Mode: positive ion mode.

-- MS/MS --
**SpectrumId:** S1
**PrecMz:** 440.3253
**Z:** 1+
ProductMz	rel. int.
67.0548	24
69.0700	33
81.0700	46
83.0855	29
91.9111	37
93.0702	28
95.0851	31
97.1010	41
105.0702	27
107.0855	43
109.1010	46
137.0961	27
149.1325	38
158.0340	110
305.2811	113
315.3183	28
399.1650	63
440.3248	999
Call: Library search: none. No confident formula. Small ions: 149.1325 C11H17+, 137.0961 C9H13O+, 109.1010 C8H13+, 107.0855 C8H11+, 105.0702 C8H9+, 97.1010 C7H13+, 95.0851 C7H11+, 93.0702 C7H9+, 83.0855 C6H11+, 81.0700 C6H9+, 69.0700 C5H9+, 67.0548 C5H7+. Retention 493 s.

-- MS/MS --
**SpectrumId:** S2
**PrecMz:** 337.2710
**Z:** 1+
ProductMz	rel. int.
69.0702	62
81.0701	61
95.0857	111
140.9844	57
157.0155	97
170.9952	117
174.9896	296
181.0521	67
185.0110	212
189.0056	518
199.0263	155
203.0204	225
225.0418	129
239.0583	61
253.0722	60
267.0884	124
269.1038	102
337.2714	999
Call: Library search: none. No confident formula. Small ions: 95.0857 C7H11+, 81.0701 C6H9+, 69.0702 C5H9+. Retention 477 s.

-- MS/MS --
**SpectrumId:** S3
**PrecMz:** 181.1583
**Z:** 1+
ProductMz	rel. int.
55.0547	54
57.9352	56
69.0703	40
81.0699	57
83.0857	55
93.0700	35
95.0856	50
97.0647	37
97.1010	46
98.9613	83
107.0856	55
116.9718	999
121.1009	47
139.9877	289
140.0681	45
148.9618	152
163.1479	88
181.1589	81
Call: Composition C12H21O+; not identified further. This scan alone may not settle the call. Much of the strong signal is not assigned to this ion. Retention 508 s.

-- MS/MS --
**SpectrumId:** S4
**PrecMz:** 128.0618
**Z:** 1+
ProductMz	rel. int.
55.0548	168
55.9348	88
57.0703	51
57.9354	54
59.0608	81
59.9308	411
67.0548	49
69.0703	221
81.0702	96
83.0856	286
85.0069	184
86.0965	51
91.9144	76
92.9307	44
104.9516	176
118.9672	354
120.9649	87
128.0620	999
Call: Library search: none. No confident formula. Small ions: 67.0548 C5H7+. Retention 512 s.

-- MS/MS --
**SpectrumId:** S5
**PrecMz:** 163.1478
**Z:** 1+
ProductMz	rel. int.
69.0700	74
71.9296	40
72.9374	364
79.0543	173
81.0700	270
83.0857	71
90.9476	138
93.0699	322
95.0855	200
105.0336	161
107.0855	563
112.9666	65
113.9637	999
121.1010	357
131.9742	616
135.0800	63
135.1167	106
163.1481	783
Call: Composition C12H19+; not identified further. Another ion of the same compound would help confirm this. Retention 509 s.

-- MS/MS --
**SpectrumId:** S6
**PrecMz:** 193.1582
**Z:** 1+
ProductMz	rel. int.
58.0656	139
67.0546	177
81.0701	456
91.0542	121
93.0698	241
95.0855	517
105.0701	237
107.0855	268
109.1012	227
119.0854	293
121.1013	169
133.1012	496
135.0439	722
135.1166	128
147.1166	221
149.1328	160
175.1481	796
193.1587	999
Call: Ion C13H21O+, likely [M+H]+ of C13H20O; structure open. Confidence 0.80. Retention 490 s.
Peak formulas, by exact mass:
- m/z 193.1587 C13H21O+ (precursor)
- m/z 175.1481 C13H19+ (loss of H2O)
- m/z 149.1328 C11H17+ (loss of C2H4O)
- m/z 147.1166 C11H15+ (loss of C2H6O)
- m/z 135.1166 C10H15+ (loss of C3H6O)
- m/z 133.1012 C10H13+ (loss of C3H8O)
- m/z 119.0854 C9H11+ (loss of C4H10O)
- m/z 109.1012 C8H13+ (loss of C5H8O)
- m/z 107.0855 C8H11+ (loss of C5H10O)
- m/z 105.0701 C8H9+ (loss of C5H12O)
- m/z 95.0855 C7H11+ (loss of C6H10O)
- m/z 93.0698 C7H9+
- m/z 91.0542 C7H7+
- m/z 81.0701 C6H9+
- m/z 67.0546 C5H7+

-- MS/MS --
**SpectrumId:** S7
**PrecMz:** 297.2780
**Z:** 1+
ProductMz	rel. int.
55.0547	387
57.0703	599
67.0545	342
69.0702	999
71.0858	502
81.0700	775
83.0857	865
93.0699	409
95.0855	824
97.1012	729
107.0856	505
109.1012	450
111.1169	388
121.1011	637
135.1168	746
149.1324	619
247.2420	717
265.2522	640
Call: A weak lead: FA 18:1 methyl ester, C19H36O2, [M+H]+. Confidence 0.65. Retention 476 s.
Peak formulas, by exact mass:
- m/z 265.2522 C18H33O+ (loss of CH4O)
- m/z 247.2420 C18H31+ (loss of CH6O2)
- m/z 149.1324 C11H17+
- m/z 135.1168 C10H15+
- m/z 111.1169 C8H15+
- m/z 109.1012 C8H13+
- m/z 107.0856 C8H11+
- m/z 97.1012 C7H13+
- m/z 95.0855 C7H11+
- m/z 93.0699 C7H9+
- m/z 83.0857 C6H11+
- m/z 81.0700 C6H9+
- m/z 71.0858 C5H11+
- m/z 69.0702 C5H9+
- m/z 67.0545 C5H7+
- m/z 57.0703 C4H9+
- m/z 55.0547 C4H7+

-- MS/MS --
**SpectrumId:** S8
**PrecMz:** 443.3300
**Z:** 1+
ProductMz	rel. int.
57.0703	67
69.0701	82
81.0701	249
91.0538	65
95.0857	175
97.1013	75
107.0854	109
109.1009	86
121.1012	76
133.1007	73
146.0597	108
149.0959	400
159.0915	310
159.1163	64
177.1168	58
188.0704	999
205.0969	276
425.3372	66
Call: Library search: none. Tentative formulas, best first: C24H47N2O3S+ 0.62. If right, neutral C24H46N2O3S, [M+H]+. Under C24H47N2O3S+: fragments: 159.1163 C12H15+, 159.0915 C10H11N2+, 149.0959 C10H13O+, 146.0597 C9H8NO+, 133.1007 C10H13+, 109.1009 C8H13+, 107.0854 C8H11+, 97.1013 C7H13+, 95.0857 C7H11+, 91.0538 C7H7+, 81.0701 C6H9+, 69.0701 C5H9+, 57.0703 C4H9+. Retention 475 s.

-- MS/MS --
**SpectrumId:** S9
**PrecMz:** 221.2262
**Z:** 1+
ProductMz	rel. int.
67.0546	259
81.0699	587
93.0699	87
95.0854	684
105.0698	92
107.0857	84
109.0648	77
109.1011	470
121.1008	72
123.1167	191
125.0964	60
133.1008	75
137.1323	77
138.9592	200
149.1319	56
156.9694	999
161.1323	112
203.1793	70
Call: Composition C16H29+; not identified further. Confidence 0.99. Retention 508 s.
Peak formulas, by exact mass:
- m/z 149.1319 C11H17+ (loss of C5H12)
- m/z 137.1323 C10H17+ (loss of C6H12)
- m/z 123.1167 C9H15+ (loss of C7H14)
- m/z 109.1011 C8H13+
- m/z 107.0857 C8H11+
- m/z 95.0854 C7H11+
- m/z 93.0699 C7H9+
- m/z 81.0699 C6H9+
- m/z 67.0546 C5H7+

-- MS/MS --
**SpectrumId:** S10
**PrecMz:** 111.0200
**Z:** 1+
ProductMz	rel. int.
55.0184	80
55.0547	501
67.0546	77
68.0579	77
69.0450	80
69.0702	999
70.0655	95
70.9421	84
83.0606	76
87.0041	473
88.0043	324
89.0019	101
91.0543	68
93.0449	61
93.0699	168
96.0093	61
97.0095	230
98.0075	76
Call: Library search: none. No confident formula. Small ions: 55.0184 C3H3O+. Retention 505 s.

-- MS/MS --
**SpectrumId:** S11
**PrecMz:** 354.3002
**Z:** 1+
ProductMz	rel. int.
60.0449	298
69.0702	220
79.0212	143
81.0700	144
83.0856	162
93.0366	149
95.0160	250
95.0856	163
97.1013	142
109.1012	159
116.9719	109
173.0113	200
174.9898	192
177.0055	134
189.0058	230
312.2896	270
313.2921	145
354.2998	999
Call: Tentative composition C21H40NO3+. Another ion of the same compound would help confirm this. Confidence 0.86. Retention 495 s.
Peak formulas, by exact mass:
- m/z 354.2998 C21H40NO3+ (precursor)
- m/z 312.2896 C19H38NO2+ (loss of C2H2O)
- m/z 109.1012 C8H13+
- m/z 97.1013 C7H13+
- m/z 95.0856 C7H11+
- m/z 83.0856 C6H11+
- m/z 81.0700 C6H9+
- m/z 69.0702 C5H9+
- m/z 60.0449 C2H6NO+

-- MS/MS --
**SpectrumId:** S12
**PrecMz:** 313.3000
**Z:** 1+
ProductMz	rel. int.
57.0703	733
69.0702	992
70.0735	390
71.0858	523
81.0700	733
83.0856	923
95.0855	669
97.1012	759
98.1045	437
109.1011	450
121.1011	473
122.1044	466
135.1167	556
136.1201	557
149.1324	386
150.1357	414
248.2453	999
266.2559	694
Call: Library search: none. No confident formula. Small ions: 109.1011 C8H13+, 97.1012 C7H13+, 95.0855 C7H11+, 83.0856 C6H11+, 81.0700 C6H9+, 71.0858 C5H11+, 69.0702 C5H9+, 57.0703 C4H9+. Retention 498 s.

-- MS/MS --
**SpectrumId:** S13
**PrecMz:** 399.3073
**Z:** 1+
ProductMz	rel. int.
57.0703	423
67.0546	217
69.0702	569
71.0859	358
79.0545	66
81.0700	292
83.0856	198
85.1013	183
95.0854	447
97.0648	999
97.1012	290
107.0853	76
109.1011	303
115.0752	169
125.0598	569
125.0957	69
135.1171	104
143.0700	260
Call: Tentative composition C23H43O5+. Confidence 0.74. Retention 502 s.
Peak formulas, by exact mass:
- m/z 143.0700 C7H11O3+
- m/z 135.1171 C10H15+
- m/z 125.0957 C8H13O+
- m/z 125.0598 C7H9O2+
- m/z 115.0752 C6H11O2+
- m/z 109.1011 C8H13+
- m/z 107.0853 C8H11+
- m/z 97.1012 C7H13+
- m/z 97.0648 C6H9O+
- m/z 95.0854 C7H11+
- m/z 85.1013 C6H13+
- m/z 83.0856 C6H11+
- m/z 81.0700 C6H9+
- m/z 79.0545 C6H7+
- m/z 71.0859 C5H11+
- m/z 69.0702 C5H9+
- m/z 67.0546 C5H7+
- m/z 57.0703 C4H9+

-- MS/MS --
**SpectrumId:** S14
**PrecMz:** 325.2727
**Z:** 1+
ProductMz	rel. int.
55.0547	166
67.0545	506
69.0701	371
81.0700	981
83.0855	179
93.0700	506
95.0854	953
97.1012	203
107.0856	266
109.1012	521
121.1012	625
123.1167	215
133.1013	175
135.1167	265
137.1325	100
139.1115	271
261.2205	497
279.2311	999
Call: Ion C20H37O3+, likely [M+H]+ of C20H36O3; structure open. Class: Fatty Acyls. Confidence 0.83. Retention 480 s.
Peak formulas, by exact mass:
- m/z 279.2311 C18H31O2+ (loss of C2H6O)
- m/z 261.2205 C18H29O+ (loss of C2H8O2)
- m/z 139.1115 C9H15O+
- m/z 137.1325 C10H17+
- m/z 135.1167 C10H15+
- m/z 133.1013 C10H13+
- m/z 123.1167 C9H15+
- m/z 109.1012 C8H13+
- m/z 107.0856 C8H11+
- m/z 97.1012 C7H13+
- m/z 95.0854 C7H11+
- m/z 93.0700 C7H9+
- m/z 83.0855 C6H11+
- m/z 81.0700 C6H9+
- m/z 69.0701 C5H9+
- m/z 67.0545 C5H7+
- m/z 55.0547 C4H7+

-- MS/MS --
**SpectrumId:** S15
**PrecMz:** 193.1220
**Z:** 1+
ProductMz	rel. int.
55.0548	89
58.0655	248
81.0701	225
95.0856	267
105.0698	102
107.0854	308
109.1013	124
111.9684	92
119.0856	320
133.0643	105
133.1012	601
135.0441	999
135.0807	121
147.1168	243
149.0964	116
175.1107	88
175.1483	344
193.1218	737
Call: Tentatively Jasmonic acid, CCC=CCC1C(=O)CCC1CC(=O)O or a related isomer (C12H18O3, [M+H-H2O]+). Confidence 0.63. Retention 483 s.
Structure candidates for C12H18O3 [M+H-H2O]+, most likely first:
- Jasmonic acid, CCC=CCC1C(=O)CCC1CC(=O)O 13%
- something else 87%
Peak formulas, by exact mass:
- m/z 193.1218 C12H17O2+ (precursor)
- m/z 175.1107 C12H15O+ (loss of H2O)
- m/z 149.0964 C10H13O+ (loss of C2H4O)
- m/z 147.1168 C11H15+ (loss of CH2O2)
- m/z 135.0807 C9H11O+ (loss of C3H6O)
- m/z 135.0441 C8H7O2+ (loss of C4H10)
- m/z 133.1012 C10H13+ (loss of C2H4O2)
- m/z 133.0643 C9H9O+ (loss of C3H8O)
- m/z 119.0856 C9H11+ (loss of C3H6O2)
- m/z 109.1013 C8H13+ (loss of C4H4O2)
- m/z 107.0854 C8H11+ (loss of C4H6O2)
- m/z 105.0698 C8H9+ (loss of C4H8O2)
- m/z 95.0856 C7H11+ (loss of C5H6O2)
- m/z 81.0701 C6H9+
- m/z 55.0548 C4H7+

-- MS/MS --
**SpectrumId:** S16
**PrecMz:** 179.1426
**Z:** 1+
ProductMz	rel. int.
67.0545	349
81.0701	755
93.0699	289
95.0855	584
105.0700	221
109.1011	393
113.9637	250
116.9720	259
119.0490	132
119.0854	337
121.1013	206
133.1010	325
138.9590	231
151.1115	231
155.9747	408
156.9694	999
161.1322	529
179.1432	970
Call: Composition C12H19O+; not identified further. Confidence 1.00. Retention 476 s.
Peak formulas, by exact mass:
- m/z 179.1432 C12H19O+ (precursor)
- m/z 161.1322 C12H17+ (loss of H2O)
- m/z 151.1115 C10H15O+ (loss of C2H4)
- m/z 133.1010 C10H13+ (loss of C2H6O)
- m/z 119.0854 C9H11+ (loss of C3H8O)
- m/z 109.1011 C8H13+ (loss of C4H6O)
- m/z 105.0700 C8H9+ (loss of C4H10O)
- m/z 95.0855 C7H11+ (loss of C5H8O)
- m/z 93.0699 C7H9+ (loss of C5H10O)
- m/z 81.0701 C6H9+ (loss of C6H10O)
- m/z 67.0545 C5H7+

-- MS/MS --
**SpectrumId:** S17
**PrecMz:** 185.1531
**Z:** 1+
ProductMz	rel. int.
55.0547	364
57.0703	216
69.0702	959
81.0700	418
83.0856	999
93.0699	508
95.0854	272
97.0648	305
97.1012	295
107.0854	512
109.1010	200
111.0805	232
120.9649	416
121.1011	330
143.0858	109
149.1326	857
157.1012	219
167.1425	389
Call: [M+H]+ of C11H20O2; probably delta-Undecalactone, CCCCCCC1CCCC(=O)O1 or a near isomer. Confidence 0.79. Retention 507 s.
Structure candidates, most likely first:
- delta-Undecalactone, CCCCCCC1CCCC(=O)O1 as [M+H]+ 31%
- 11-hydroxyundecanoic acid, O=C(O)CCCCCCCCCCO as [M+H-H2O]+ 6%
- CCCCCCC1(C)CCC(=O)O1 as [M+H]+ 4%
- something else 59%
Peak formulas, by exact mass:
- m/z 167.1425 C11H19O+ (loss of H2O)
- m/z 149.1326 C11H17+ (loss of 2 H2O)
- m/z 111.0805 C7H11O+ (loss of C4H10O)
- m/z 109.1010 C8H13+ (loss of C3H8O2)
- m/z 107.0854 C8H11+ (loss of C3H10O2)
- m/z 97.1012 C7H13+ (loss of C4H8O2)
- m/z 97.0648 C6H9O+ (loss of C5H12O)
- m/z 95.0854 C7H11+ (loss of C4H10O2)
- m/z 93.0699 C7H9+ (loss of C4H12O2)
- m/z 83.0856 C6H11+
- m/z 81.0700 C6H9+
- m/z 69.0702 C5H9+
- m/z 57.0703 C4H9+
- m/z 55.0547 C4H7+

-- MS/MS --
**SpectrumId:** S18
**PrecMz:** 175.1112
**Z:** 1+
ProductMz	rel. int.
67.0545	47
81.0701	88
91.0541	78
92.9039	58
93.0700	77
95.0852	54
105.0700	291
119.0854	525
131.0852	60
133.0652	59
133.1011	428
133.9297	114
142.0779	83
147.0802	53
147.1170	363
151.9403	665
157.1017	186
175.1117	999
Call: Tentative composition C12H15O+. This scan alone may not settle the call. Confidence 0.78. Retention 483 s.
Peak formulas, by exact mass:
- m/z 175.1117 C12H15O+ (precursor)
- m/z 157.1017 C12H13+ (loss of H2O)
- m/z 147.1170 C11H15+ (loss of CO)
- m/z 147.0802 C10H11O+ (loss of C2H4)
- m/z 142.0779 C11H10+•
- m/z 133.1011 C10H13+ (loss of C2H2O)
- m/z 133.0652 C9H9O+ (loss of C3H6)
- m/z 131.0852 C10H11+ (loss of C2H4O)
- m/z 119.0854 C9H11+ (loss of C3H4O)
- m/z 105.0700 C8H9+ (loss of C4H6O)
- m/z 95.0852 C7H11+ (loss of C5H4O)
- m/z 93.0700 C7H9+ (loss of C5H6O)
- m/z 91.0541 C7H7+ (loss of C5H8O)
- m/z 81.0701 C6H9+ (loss of C6H6O)
- m/z 67.0545 C5H7+

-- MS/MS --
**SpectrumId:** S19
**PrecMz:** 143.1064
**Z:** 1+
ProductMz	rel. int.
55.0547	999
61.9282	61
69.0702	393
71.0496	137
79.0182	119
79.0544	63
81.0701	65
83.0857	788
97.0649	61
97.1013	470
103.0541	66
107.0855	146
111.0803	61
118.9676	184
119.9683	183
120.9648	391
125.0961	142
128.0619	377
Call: Ion C8H15O2+, likely [M+H]+ of C8H14O2; structure open. Confidence 0.90. Retention 481 s.
Structure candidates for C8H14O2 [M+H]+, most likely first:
- CCCC1CCCC(=O)O1 25%
- gamma-Octanolactone, CCCCC1CCC(=O)O1 13%
- 6,6-dimethyloxepan-2-one, CC1(C)CCCC(=O)OC1 3%
- something else 59%
Peak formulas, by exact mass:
- m/z 125.0961 C8H13O+ (loss of H2O)
- m/z 111.0803 C7H11O+ (loss of CH4O)
- m/z 107.0855 C8H11+ (loss of 2 H2O)
- m/z 97.1013 C7H13+ (loss of CH2O2)
- m/z 97.0649 C6H9O+ (loss of C2H6O)
- m/z 83.0857 C6H11+ (loss of C2H4O2)
- m/z 81.0701 C6H9+ (loss of C2H6O2)
- m/z 79.0544 C6H7+ (loss of C2H8O2)
- m/z 71.0496 C4H7O+ (loss of C4H8O)
- m/z 69.0702 C5H9+ (loss of C3H6O2)
- m/z 55.0547 C4H7+ (loss of C4H8O2)

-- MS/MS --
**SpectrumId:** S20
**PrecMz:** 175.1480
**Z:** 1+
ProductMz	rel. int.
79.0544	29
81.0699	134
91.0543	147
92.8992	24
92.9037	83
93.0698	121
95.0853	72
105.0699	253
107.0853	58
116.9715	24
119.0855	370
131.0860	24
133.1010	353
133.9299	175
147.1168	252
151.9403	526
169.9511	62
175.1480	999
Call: Composition C13H19+; not identified further. Confidence 1.00. Retention 506 s.
Peak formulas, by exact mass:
- m/z 175.1480 C13H19+ (precursor)
- m/z 147.1168 C11H15+ (loss of C2H4)
- m/z 133.1010 C10H13+ (loss of C3H6)
- m/z 131.0860 C10H11+ (loss of C3H8)
- m/z 119.0855 C9H11+ (loss of C4H8)
- m/z 107.0853 C8H11+ (loss of C5H8)
- m/z 105.0699 C8H9+ (loss of C5H10)
- m/z 95.0853 C7H11+ (loss of C6H8)
- m/z 93.0698 C7H9+ (loss of C6H10)
- m/z 91.0543 C7H7+ (loss of C6H12)
- m/z 81.0699 C6H9+ (loss of C7H10)
- m/z 79.0544 C6H7+ (loss of C7H12)

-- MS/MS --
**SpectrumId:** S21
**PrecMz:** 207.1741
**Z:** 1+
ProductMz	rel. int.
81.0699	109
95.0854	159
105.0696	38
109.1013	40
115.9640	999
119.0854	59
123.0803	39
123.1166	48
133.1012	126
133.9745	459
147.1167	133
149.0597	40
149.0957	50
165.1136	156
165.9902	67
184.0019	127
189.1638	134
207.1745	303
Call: Ion C14H23O+, likely [M+H]+ of C14H22O; structure open. Much of the strong signal is not assigned to this ion. Retention 484 s.

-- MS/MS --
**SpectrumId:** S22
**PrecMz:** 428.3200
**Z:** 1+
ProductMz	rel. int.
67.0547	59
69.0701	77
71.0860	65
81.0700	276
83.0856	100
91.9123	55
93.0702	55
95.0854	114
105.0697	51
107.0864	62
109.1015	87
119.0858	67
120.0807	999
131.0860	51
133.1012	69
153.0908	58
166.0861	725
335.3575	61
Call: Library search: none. Tentative formulas, best first: C24H46NO3S+ 0.11. Small ions: 133.1012 C10H13+, 131.0860 C10H11+, 120.0807 C8H10N+, 119.0858 C9H11+, 109.1015 C8H13+, 105.0697 C8H9+, 95.0854 C7H11+, 93.0702 C7H9+, 83.0856 C6H11+, 81.0700 C6H9+, 71.0860 C5H11+, 69.0701 C5H9+, 67.0547 C5H7+. Retention 477 s.

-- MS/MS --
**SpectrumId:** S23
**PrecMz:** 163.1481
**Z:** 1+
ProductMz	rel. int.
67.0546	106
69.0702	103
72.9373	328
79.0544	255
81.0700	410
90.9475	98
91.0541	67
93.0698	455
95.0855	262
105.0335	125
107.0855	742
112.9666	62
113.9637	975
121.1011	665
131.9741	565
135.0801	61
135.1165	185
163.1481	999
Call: Composition C12H19+; not identified further. Confidence 0.99. Retention 478 s.
Peak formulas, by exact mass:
- m/z 163.1481 C12H19+ (precursor)
- m/z 135.1165 C10H15+ (loss of C2H4)
- m/z 107.0855 C8H11+ (loss of C4H8)
- m/z 95.0855 C7H11+ (loss of C5H8)
- m/z 93.0698 C7H9+ (loss of C5H10)
- m/z 91.0541 C7H7+ (loss of C5H12)
- m/z 81.0700 C6H9+ (loss of C6H10)
- m/z 79.0544 C6H7+ (loss of C6H12)
- m/z 69.0702 C5H9+ (loss of C7H10)
- m/z 67.0546 C5H7+ (loss of C7H12)

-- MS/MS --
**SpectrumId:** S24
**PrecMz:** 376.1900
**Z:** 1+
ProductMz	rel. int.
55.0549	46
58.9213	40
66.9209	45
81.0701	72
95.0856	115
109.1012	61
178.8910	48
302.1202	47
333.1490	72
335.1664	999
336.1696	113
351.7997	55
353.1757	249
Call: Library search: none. No confident formula. Small ions: 109.1012 C8H13+, 95.0856 C7H11+, 81.0701 C6H9+. Retention 484 s.

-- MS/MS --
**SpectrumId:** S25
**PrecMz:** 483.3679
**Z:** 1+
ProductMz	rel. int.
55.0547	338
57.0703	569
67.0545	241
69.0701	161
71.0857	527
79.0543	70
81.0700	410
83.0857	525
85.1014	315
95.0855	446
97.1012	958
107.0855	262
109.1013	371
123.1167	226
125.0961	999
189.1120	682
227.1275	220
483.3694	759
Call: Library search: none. Tentative formulas, best first: C28H51O6+ 0.89. If right, neutral C28H50O6, [M+H]+. Under C28H51O6+: main product ions: 227.1275 C12H19O4+, 189.1120 C9H17O4+, 125.0961 C8H13O+, 123.1167 C9H15+, 109.1013 C8H13+, 107.0855 C8H11+, 97.1012 C7H13+, 95.0855 C7H11+, 85.1014 C6H13+, 83.0857 C6H11+, 81.0700 C6H9+, 79.0543 C6H7+, 71.0857 C5H11+, 69.0701 C5H9+, 67.0545 C5H7+, 57.0703 C4H9+, 55.0547 C4H7+. Retention 502 s.

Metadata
Species: Homo sapiens
Instrument: Q Exactive
Treatment: sleep restriction/sleep loss
Material: stool
Time: visit 2
Extract: ethanol-water (9:1)
Method: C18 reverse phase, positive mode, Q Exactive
Title: ONR Primary - Stool
Repository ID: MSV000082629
